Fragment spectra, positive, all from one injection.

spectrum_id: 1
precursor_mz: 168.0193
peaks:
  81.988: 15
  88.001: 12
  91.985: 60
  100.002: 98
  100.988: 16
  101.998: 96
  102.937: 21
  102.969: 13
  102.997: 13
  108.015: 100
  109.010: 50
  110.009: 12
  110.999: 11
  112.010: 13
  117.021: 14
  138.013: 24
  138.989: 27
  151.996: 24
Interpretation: Probably not a sample metabolite as such: magnesium adduct ion, MgC5H8N2OS+. Confidence 0.67. Retention time: 0.6 min.

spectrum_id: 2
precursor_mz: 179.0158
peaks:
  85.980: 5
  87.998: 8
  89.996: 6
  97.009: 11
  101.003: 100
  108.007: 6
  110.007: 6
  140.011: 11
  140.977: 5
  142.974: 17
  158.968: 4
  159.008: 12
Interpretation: Tentative composition C4H12NaO2S2+. This scan alone may not settle the call. Confidence 0.51. Retention time: 0.8 min.
Peak assignments: 101.003: C2H6NaOS+ (C2H6OS lost)

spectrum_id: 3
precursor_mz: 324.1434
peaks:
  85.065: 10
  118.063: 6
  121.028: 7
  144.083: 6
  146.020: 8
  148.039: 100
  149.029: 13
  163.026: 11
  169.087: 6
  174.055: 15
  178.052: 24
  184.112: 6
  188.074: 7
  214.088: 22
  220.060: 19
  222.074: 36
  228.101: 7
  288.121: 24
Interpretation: Composition C16H22NO6+; not identified further. Class: Organooxygen compounds. Confidence 0.93. Retention time: 2.0 min.
Candidates for C16H18O6 [M+NH4]+, with the chance of each: [IIN-based: Match], CC1CCCC2OC2C(=O)c2c(O)cc(O)cc2CC(=O)O1: 0.30; none of these: 0.70
Peak assignments: 85.065: C5H9O+; 121.028: C7H5O2+; 144.083: C10H10N+ (C6H12O6 lost); 148.039: C8H6NO2+ (C8H16O4 lost); 169.087: C9H13O3+ (C7H9NO3 lost); 174.055: C10H8NO2+ (C6H14O4 lost); 178.052: C9H8NO3+ (C7H14O3 lost); 184.112: C13H14N+ (C3H8O6 lost); 214.088: C13H12NO2+ (C3H10O4 lost); 220.060: C11H10NO4+ (C5H12O2 lost); 222.074: C11H12NO4+ (C5H10O2 lost); 228.101: C14H14NO2+ (C2H8O4 lost); 288.121: C16H18NO4+ (2 H2O lost)

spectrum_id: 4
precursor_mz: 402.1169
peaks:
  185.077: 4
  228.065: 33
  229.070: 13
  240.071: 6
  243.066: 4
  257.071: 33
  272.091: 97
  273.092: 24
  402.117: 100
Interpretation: Tentative composition C20H20NO8+. Confidence 0.55. Retention time: 2.3 min.
Candidates for C20H19NO8 [M+H]+, with the chance of each: COc1cc(OC2OCC(=O)C(O)C2O)c(OC)c2c1-c1nccc(C)c1C2=O (in silico): 0.11; COc1ccc(N2C(=O)C3C4C=CC(C(OC(C)=O)OC(C)=O)(O4)C3C2=O)cc1: 0.08; none of these: 0.81
Peak assignments: 228.065: C13H10NO3+ (C7H10O5 lost); 243.066: C14H11O4+ (C6H9NO4 lost); 272.091: C15H14NO4+ (C5H6O4 lost); 402.117: C20H20NO8+ (precursor)

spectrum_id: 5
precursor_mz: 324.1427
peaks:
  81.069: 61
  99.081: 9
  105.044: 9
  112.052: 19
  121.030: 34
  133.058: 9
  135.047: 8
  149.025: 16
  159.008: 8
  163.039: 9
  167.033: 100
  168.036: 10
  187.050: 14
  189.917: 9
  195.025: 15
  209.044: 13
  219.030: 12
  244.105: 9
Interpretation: [M+NH4]+ of C16H18O6, probably [IIN-based: Match], CC1CCCC2OC2C(=O)c2c(O)cc(O)cc2CC(=O)O1. Confidence 0.71. Retention time: 2.6 min.
Candidates for C16H18O6 [M+NH4]+, with the chance of each: [IIN-based: Match], CC1CCCC2OC2C(=O)c2c(O)cc(O)cc2CC(=O)O1: 0.71; none of these: 0.29
Peak assignments: 81.069: C6H9+; 99.081: C6H11O+; 121.030: C7H5O2+; 149.025: C8H5O3+ (C8H17NO3 lost); 163.039: C9H7O3+ (C7H15NO3 lost); 167.033: C8H7O4+ (C8H15NO2 lost); 209.044: C10H9O5+ (C6H13NO lost)

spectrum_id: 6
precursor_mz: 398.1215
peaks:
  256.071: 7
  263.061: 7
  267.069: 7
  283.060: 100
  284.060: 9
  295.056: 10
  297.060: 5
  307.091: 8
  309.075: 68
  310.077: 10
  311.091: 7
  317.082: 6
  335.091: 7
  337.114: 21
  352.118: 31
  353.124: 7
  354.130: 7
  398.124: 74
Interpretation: Tentative composition C21H20NO7+. Confidence 0.73. Retention time: 2.7 min.
Peak assignments: 283.060: C16H11O5+ (C5H9NO2 lost); 309.075: C18H13O5+ (C3H7NO2 lost); 311.091: C18H15O5+ (C3H5NO2 lost); 317.082: C20H13O4+ (CH7NO3 lost); 335.091: C20H15O5+ (CH5NO2 lost); 352.118: C20H18NO5+ (CH2O2 lost); 354.130: C20H20NO5+ (CO2 lost); 398.124: C21H20NO7+ (precursor)

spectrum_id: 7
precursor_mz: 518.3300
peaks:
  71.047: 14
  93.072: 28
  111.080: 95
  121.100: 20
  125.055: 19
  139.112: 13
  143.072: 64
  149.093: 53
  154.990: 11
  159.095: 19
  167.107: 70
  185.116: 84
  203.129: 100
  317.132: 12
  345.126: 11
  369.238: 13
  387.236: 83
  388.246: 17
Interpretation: Tentative composition C26H49NO7P+. This scan alone may not settle the call. Confidence 0.58. Retention time: 3.4 min.
Peak assignments: 111.080: C7H11O+; 121.100: C9H13+; 139.112: C9H15O+; 143.072: C7H11O3+; 154.990: C6H4O3P+; 167.107: C10H15O2+; 185.116: C10H17O3+; 203.129: C10H19O4+

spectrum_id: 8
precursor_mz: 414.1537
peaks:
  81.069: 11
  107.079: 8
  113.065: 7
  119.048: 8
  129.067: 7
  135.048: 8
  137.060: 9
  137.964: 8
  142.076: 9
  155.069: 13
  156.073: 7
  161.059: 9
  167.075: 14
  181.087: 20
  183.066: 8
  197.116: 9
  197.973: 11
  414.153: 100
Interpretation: Tentative composition C22H24NO7+. This scan alone may not settle the call. Confidence 0.73. Retention time: 3.5 min.
Peak assignments: 81.069: C6H9+; 119.048: C8H7O+; 137.060: C8H9O2+; 155.069: C8H11O3+; 161.059: C10H9O2+; 181.087: C10H13O3+; 183.066: C9H11O4+; 197.116: C11H17O3+; 414.153: C22H24NO7+ (precursor)

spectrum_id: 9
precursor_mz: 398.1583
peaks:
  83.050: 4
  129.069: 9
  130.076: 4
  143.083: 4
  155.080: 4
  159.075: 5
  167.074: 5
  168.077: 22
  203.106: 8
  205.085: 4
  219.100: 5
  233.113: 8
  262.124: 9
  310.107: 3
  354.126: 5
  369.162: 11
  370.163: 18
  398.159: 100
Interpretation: [M+H]+ of C22H23NO6, probably COc1oc(C2CC(=CC(C)=Cc3ccc([N+](=O)[O-])cc3)CO2)c(C)c(=O)c1C. Confidence 0.81. Retention time: 3.9 min.
Candidates for C22H23NO6 [M+H]+, with the chance of each: COc1oc(C2CC(=CC(C)=Cc3ccc([N+](=O)[O-])cc3)CO2)c(C)c(=O)c1C: 0.81; isoaureothine, COc1c(C)c(C2CC(=CC(C)=Cc3ccc([N+](=O)[O-])cc3)CO2)oc(=O)c1C: 0.04; none of these: 0.15
Peak assignments: 83.050: C5H7O+; 129.069: C10H9+; 203.106: C13H15O2+ (C9H9NO4 lost); 205.085: C12H13O3+ (C10H11NO3 lost); 219.100: C13H15O3+ (C9H9NO3 lost); 262.124: C18H16NO+ (C4H8O5 lost); 310.107: C18H16NO4+ (C4H8O2 lost); 370.163: C21H24NO5+ (CO lost); 398.159: C22H24NO6+ (precursor)

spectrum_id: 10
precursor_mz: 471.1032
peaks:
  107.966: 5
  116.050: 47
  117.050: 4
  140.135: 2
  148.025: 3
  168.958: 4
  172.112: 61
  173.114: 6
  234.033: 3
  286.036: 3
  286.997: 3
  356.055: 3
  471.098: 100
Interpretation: Probably not a sample metabolite as such: aluminium adduct ion, AlC17H25O12Na+. Confidence 0.61. Retention time: 7.1 min.

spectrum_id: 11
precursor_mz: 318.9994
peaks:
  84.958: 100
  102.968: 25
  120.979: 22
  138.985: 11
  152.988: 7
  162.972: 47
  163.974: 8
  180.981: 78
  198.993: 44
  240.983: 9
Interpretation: Reads as inorganic or metal-containing ion. Confidence 0.80. Retention time: 8.0 min.

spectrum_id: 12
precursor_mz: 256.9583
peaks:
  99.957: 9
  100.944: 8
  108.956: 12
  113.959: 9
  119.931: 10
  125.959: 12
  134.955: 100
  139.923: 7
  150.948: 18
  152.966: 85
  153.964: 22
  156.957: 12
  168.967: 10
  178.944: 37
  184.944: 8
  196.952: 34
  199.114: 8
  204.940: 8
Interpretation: Reads as inorganic or metal-containing ion. This scan alone may not settle the call. Confidence 0.68. Retention time: 8.0 min.

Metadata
Instrument: Maxis II HD Bruker q-TOF
Preparation in this study: Pooled pure compounds per plate column, analysed by LC-ESI-MS/MS on a Maxis II HD Bruker q-TOF in positive mode with one LC method.
Run type: standard
Material: (Z)-2-octylpent-2-enedioic acid
Study: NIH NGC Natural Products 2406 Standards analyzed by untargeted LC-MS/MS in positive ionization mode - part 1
Tags: Natural Products, NIH, Standards, Spectral libraries, Pure compounds
